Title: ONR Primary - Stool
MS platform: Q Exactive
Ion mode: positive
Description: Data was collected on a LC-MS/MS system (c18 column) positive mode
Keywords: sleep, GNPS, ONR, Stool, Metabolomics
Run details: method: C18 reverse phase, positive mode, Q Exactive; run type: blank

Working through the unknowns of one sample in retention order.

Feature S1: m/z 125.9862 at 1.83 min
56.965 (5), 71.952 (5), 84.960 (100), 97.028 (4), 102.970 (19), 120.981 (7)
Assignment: Likely calcium adduct ion: CaC3H4NO2+. (p = 0.65)

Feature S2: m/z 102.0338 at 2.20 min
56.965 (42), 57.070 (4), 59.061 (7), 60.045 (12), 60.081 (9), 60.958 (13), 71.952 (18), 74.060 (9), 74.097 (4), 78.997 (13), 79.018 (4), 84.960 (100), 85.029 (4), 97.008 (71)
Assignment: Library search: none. Formula: undetermined.

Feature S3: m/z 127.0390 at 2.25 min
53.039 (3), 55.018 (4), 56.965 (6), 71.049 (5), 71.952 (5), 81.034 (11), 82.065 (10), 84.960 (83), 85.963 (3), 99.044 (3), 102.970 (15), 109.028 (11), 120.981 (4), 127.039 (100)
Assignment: Ion formula probably C6H7O3+.

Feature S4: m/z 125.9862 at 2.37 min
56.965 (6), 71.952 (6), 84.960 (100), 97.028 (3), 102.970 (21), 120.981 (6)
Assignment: Likely calcium adduct ion: CaC3H4NO2+. (p = 0.65)

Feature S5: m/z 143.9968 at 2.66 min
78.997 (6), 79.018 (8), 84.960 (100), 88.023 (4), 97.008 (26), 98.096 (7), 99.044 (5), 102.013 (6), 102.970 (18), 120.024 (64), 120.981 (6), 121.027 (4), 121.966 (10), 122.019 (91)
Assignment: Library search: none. Formula: undetermined. Fragments with one fitting formula: 79.018 C5H3O+.

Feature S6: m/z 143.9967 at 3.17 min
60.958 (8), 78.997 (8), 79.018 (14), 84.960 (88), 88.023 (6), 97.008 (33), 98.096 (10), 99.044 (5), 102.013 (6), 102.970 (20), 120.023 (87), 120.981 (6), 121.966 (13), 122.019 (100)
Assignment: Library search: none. Formula: undetermined. Fragments with one fitting formula: 79.018 C5H3O+.

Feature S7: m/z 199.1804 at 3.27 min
58.939 (4), 74.097 (100) C4H12N+, 91.054 (40) C7H7+, 92.057 (6), 100.076 (36) C5H10NO+, 106.992 (8), 116.962 (7), 117.959 (10), 125.002 (22), 134.972 (12), 158.003 (6), 160.929 (5), 199.180 (30) C11H23N2O+ (precursor)
Assignment: C11H23N2O+; most likely C11H22N2O as [M+H]+. No structure assigned. Class: Organic carbonic acids and derivatives. This scan alone may not settle the call. (p = 0.89).
Chance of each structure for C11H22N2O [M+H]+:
0.19 3-cyclohexyl-1,1-diethylurea, CCN(CC)C(=O)NC1CCCCC1
0.81 none of these

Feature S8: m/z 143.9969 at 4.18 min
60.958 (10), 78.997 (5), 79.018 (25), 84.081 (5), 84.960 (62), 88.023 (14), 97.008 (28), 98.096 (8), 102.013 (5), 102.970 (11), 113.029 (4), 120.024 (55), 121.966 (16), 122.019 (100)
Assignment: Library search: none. Formula: undetermined. Fragments with one fitting formula: 79.018 C5H3O+.

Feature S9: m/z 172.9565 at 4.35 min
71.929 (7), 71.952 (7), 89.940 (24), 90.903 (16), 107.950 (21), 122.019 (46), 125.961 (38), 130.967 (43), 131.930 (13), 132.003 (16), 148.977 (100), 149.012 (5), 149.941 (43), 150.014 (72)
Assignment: Likely inorganic or metal-containing ion. (p = 0.80)

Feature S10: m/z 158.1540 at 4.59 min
57.070 (11) C4H9+, 76.933 (2), 102.091 (54) C5H12NO+, 117.959 (10), 125.003 (2), 135.970 (2), 158.154 (100) C9H20NO+ (precursor)
Assignment: C9H20NO+; most likely C9H19NO as [M+H]+. No structure assigned. This scan alone may not settle the call. (p = 0.76)

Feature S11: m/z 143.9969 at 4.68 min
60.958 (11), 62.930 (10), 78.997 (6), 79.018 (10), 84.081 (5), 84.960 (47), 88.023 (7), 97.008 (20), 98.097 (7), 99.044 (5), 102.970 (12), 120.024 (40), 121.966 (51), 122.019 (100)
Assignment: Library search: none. Formula: undetermined. Fragments with one fitting formula: 79.018 C5H3O+.

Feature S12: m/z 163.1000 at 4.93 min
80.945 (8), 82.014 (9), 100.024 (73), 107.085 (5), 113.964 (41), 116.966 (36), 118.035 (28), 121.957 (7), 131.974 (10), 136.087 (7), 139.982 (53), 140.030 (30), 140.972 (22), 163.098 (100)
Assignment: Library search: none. Formula: undetermined. Fragments with one fitting formula: 107.085 C8H11+.

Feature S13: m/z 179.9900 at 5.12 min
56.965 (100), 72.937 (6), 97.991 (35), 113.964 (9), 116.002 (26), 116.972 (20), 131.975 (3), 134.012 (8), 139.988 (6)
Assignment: Likely inorganic or metal-containing ion. (p = 0.80)

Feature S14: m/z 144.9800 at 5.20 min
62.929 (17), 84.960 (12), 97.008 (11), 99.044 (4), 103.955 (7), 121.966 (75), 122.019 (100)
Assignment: Likely inorganic or metal-containing ion. (p = 0.80)

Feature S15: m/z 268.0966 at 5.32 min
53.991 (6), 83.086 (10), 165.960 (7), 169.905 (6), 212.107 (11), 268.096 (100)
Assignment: Ion formula probably C16H14NO3+.

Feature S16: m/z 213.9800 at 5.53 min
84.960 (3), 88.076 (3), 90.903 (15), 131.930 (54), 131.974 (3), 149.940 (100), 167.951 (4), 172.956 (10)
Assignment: Likely inorganic or metal-containing ion. (p = 0.80)

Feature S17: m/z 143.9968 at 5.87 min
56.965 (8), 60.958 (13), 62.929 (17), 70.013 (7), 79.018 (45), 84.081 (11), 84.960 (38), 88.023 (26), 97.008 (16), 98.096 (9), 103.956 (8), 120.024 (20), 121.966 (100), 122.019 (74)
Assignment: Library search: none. Formula: undetermined. Fragments with one fitting formula: 79.018 C5H3O+.

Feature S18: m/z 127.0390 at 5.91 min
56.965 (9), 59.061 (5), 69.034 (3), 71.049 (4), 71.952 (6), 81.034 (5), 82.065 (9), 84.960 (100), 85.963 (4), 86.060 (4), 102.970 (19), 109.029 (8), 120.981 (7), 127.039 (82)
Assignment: Ion formula probably C6H7O3+. Some main peaks are unassigned, so the spectrum may be mixed.

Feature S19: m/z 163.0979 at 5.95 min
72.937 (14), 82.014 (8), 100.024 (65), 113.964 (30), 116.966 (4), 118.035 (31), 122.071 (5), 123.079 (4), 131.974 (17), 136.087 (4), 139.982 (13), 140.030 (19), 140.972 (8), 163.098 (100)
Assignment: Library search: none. Formula: undetermined. Fragments with one fitting formula: 136.087 C7H10N3+, 122.071 C6H8N3+.

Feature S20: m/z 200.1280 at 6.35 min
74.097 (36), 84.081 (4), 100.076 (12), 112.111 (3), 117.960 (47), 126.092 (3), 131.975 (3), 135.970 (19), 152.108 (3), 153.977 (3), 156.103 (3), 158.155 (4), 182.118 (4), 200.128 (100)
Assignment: Ion formula probably C10H18NO3+. The call may need more than this one scan.

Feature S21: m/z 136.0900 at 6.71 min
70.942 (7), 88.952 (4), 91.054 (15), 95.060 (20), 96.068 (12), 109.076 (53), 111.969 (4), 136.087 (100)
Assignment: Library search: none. Formula: undetermined.

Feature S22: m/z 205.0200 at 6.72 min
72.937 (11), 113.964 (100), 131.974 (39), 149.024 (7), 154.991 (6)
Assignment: Likely inorganic or metal-containing ion. (p = 0.80)

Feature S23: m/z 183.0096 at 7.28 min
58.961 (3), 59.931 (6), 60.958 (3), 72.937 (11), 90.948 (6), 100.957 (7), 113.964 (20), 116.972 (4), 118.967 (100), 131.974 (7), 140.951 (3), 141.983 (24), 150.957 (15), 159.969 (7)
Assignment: Likely inorganic or metal-containing ion. (p = 0.80)

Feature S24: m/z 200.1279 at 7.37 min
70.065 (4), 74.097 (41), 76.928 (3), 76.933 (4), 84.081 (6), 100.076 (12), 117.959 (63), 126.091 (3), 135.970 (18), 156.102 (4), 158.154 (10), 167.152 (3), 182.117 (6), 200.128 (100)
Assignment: Ion formula C10H18NO3+; adduct and structure open.

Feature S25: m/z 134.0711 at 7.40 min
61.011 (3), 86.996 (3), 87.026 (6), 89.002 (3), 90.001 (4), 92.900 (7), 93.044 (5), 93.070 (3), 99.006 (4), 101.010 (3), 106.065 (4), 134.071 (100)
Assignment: Ion formula probably C7H8N3+.

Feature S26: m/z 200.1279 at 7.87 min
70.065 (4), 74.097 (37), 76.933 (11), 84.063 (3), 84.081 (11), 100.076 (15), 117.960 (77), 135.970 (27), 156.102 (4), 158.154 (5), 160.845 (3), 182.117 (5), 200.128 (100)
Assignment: Ion formula C10H18NO3+; adduct and structure open.

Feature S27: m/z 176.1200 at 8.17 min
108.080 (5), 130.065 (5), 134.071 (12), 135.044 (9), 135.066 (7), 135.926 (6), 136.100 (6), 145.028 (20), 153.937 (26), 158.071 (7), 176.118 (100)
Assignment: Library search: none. Formula: undetermined. Fragments with one fitting formula: 134.071 C7H8N3+.

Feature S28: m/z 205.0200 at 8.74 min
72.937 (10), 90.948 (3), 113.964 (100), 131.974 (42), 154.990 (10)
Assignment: Likely inorganic or metal-containing ion. (p = 0.80)

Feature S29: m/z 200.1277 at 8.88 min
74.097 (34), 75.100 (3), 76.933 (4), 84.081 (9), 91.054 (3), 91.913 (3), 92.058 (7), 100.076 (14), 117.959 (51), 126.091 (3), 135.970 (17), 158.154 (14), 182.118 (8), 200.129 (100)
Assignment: Ion formula C10H18NO3+; adduct and structure open.
